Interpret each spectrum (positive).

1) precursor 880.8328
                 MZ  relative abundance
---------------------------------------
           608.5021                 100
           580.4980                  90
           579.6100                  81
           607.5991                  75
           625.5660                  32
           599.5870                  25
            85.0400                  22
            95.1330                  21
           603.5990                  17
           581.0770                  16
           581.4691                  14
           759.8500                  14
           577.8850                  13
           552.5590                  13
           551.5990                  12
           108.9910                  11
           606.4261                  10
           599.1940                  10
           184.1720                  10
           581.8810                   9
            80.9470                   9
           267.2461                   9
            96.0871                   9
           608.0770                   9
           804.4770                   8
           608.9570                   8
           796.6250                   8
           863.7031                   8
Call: Best ion formula, uncertain: C55H110NO6+. Some main peaks are unassigned, so the spectrum may be mixed. Elutes at 46.1 min.

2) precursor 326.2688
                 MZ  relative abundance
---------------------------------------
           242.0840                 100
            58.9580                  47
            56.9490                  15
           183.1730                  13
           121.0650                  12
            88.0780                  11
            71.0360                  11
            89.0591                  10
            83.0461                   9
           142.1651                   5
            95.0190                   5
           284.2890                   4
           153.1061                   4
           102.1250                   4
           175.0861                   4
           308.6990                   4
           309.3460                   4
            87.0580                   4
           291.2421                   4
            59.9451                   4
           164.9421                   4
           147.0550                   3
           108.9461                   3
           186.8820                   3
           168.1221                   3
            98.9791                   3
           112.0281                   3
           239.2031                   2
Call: Best ion formula, uncertain: C19H36NO3+. Some main peaks are unassigned, so the spectrum may be mixed. Elutes at 46.1 min.

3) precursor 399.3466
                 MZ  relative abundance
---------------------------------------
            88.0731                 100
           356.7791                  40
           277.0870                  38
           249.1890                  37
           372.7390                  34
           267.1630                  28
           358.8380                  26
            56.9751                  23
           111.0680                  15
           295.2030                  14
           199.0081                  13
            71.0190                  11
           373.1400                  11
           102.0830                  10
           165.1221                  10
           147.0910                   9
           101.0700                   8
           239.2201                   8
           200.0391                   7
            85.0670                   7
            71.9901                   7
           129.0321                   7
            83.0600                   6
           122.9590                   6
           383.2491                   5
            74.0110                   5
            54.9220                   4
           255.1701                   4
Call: No annotation. Elutes at 46.1 min.

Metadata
Sample origin: Homo sapiens
Acquired on: Orbitrap Eclipse
Study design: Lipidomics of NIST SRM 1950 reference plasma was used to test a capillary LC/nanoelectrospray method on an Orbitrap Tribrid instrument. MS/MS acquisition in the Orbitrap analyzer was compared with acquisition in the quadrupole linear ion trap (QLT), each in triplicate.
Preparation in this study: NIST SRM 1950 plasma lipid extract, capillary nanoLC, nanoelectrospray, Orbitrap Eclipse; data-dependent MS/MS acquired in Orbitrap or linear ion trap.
Method: MS/MS in quadrupole linear ion trap
Material: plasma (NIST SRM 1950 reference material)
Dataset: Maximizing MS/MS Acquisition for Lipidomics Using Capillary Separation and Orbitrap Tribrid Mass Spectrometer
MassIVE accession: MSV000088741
